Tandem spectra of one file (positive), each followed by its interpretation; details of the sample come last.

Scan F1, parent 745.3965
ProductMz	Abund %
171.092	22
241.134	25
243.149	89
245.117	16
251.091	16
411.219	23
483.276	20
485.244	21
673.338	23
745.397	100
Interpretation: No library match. Tentative formulas, best first: C33H57N6O13+ (score 0.19, explains 100%). By mass alone: 171.092 C11H11N2+. Observed at 4.0 min.

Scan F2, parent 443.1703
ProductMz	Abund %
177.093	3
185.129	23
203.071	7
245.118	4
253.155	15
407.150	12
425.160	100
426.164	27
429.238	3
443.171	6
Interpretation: Best ion formula, uncertain: C24H27O8+. This scan alone may not settle the call. Confidence 0.75. Observed at 4.0 min.
Annotated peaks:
- m/z 203.071 C12H11O3+
- m/z 425.160 C24H25O7+ (H2O lost)
- m/z 443.171 C24H27O8+ (precursor)

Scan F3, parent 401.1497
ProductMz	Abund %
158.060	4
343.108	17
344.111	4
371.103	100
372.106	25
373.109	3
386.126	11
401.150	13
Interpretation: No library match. Tentative formulas, best first: C24H21N2O4+ (score 0.27, explains 67%). Observed at 4.2 min.

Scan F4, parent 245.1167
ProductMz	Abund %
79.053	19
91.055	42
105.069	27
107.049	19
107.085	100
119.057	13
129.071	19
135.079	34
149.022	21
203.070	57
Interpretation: Ion C15H17O3+, likely [M+H]+ of C15H16O3; structure open. Confidence 0.82. Observed at 4.5 min.
Annotated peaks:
- m/z 79.053 C6H7+ (C9H10O3 lost)
- m/z 91.055 C7H7+ (C8H10O3 lost)
- m/z 105.069 C8H9+ (C7H8O3 lost)
- m/z 107.049 C7H7O+ (C8H10O2 lost)
- m/z 107.085 C8H11+ (C7H6O3 lost)
- m/z 149.022 C8H5O3+ (C7H12 lost)
- m/z 203.070 C12H11O3+ (C3H6 lost)

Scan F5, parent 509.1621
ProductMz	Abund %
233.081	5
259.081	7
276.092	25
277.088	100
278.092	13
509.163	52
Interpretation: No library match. Tentative formulas, best first: C19H29N2O14+ (score 0.22, explains 97%). Observed at 4.3 min.

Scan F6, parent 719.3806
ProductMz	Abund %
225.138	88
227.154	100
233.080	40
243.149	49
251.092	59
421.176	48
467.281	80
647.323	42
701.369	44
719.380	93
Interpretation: Best ion formula, uncertain: C43H51N4O6+. This scan alone may not settle the call. Confidence 0.79. Observed at 4.2 min.
Structure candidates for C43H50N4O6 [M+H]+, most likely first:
- Vobtusine, COC(=O)C1=C2Nc3ccccc3C23CCN2CC4(CC5CC67CCOC6CCN6CCC8(c9cccc(OC)c9N(C4)C58O)C67)C4OCCC4(C1)C23 (20%)
- something else (80%)
Annotated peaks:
- m/z 225.138 C15H17N2+
- m/z 227.154 C15H19N2+
- m/z 243.149 C15H19N2O+
- m/z 467.281 C30H35N4O+
- m/z 647.323 C39H43N4O5+ (C4H8O lost)
- m/z 701.369 C43H49N4O5+ (H2O lost)
- m/z 719.380 C43H51N4O6+ (precursor)

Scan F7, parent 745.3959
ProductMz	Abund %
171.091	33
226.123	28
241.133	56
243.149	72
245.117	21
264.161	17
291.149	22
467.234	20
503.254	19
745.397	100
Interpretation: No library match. Tentative formulas, best first: C45H53N4O6+ (score 0.11, explains 100%). By mass alone: 171.091 C11H11N2+. Observed at 4.4 min.

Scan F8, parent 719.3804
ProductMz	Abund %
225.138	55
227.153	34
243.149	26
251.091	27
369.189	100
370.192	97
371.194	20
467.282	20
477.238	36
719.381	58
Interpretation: Ion C43H51N4O6+, likely [M+H]+ of C43H50N4O6; structure open. Confidence 0.75. Observed at 4.3 min.
Structure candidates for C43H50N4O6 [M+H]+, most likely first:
- Vobtusine, COC(=O)C1=C2Nc3ccccc3C23CCN2CC4(CC5CC67CCOC6CCN6CCC8(c9cccc(OC)c9N(C4)C58O)C67)C4OCCC4(C1)C23 (28%)
- something else (72%)
Annotated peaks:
- m/z 225.138 C15H17N2+
- m/z 227.153 C15H19N2+
- m/z 243.149 C15H19N2O+
- m/z 369.189 C17H27N3O6+•
- m/z 370.192 C24H24N3O+
- m/z 467.282 C30H35N4O+
- m/z 477.238 C28H33N2O5+
- m/z 719.381 C43H51N4O6+ (precursor)

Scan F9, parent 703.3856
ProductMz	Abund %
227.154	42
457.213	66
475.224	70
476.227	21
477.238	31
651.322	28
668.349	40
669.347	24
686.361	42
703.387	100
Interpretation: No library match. No confident formula. Neutral losses: H2O + NH3 to 668.349. Observed at 4.3 min.

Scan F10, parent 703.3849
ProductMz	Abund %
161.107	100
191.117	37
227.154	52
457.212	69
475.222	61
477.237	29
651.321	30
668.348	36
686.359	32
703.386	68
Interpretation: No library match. Tentative formulas, best first: C43H51N4O5+ (score 0.55, explains 87%); C35H55N6O7S+ (score 0.09, explains 91%). Top candidate: [M+H]+ of C43H50N4O5. Under C43H51N4O5+: main product ions: 686.359 C43H48N3O5+, 668.348 C43H46N3O4+, 477.237 C28H33N2O5+, 475.222 C28H31N2O5+, 457.212 C28H29N2O4+, 227.154 C15H19N2+, 191.117 C11H15N2O+, 161.107 C10H13N2+. Neutral losses: NH3 to 686.359, H2O + NH3 to 668.348. Observed at 4.3 min.

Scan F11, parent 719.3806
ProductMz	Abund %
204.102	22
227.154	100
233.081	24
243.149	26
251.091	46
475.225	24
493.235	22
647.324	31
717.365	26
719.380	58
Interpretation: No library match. Tentative formulas, best first: C43H51N4O6+ (score 0.13, explains 92%). Observed at 4.0 min.

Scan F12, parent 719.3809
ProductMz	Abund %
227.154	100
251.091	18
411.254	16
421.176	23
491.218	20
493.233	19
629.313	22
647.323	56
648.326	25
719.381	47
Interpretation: Best ion formula, uncertain: C43H51N4O6+. This ion alone may not settle the call. Confidence 0.62. Observed at 3.9 min.
Annotated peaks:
- m/z 227.154 C15H19N2+
- m/z 421.176 C24H25N2O5+
- m/z 493.233 C28H33N2O6+
- m/z 629.313 C39H41N4O4+ (C4H10O2 lost)
- m/z 647.323 C39H43N4O5+ (C4H8O lost)
- m/z 719.381 C43H51N4O6+ (precursor)

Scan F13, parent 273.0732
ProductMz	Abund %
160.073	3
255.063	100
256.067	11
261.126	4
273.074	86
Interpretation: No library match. Tentative formulas, best first: C8H18O8P+ (score 0.76, explains 49%); C13H14NaO5+ (score 0.10, explains 54%); C13H12F3O3+ (score 0.09, explains 51%). Top candidate: [M+H]+ of C8H17O8P. Neutral losses: H2O to 255.063. Observed at 3.9 min.

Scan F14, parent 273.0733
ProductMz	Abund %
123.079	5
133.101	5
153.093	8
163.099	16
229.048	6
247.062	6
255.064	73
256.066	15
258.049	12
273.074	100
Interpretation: The ion is C13H14NaO5+. This scan alone may not settle the call. Observed at 3.9 min.

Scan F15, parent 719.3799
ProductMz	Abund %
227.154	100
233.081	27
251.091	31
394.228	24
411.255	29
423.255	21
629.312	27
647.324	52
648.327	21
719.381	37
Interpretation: Best ion formula, uncertain: C43H51N4O6+. This scan alone may not settle the call. Confidence 0.75. Observed at 4.1 min.
Structure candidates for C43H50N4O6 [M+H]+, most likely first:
- Vobtusine, COC(=O)C1=C2Nc3ccccc3C23CCN2CC4(CC5CC67CCOC6CCN6CCC8(c9cccc(OC)c9N(C4)C58O)C67)C4OCCC4(C1)C23 (18%)
- something else (82%)
Annotated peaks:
- m/z 227.154 C15H19N2+
- m/z 629.312 C39H41N4O4+ (C4H10O2 lost)
- m/z 647.324 C39H43N4O5+ (C4H8O lost)
- m/z 719.381 C43H51N4O6+ (precursor)

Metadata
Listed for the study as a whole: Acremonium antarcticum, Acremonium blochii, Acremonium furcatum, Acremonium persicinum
Instrument: impact HD
Preparation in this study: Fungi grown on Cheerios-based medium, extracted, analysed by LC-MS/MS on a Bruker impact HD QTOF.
Medium: Cheerios-based medium
Method: LC-MS/MS, Bruker impact HD
Title: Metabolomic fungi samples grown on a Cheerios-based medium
Keywords: Metabolomic, fungi, Microbes, Cheerios
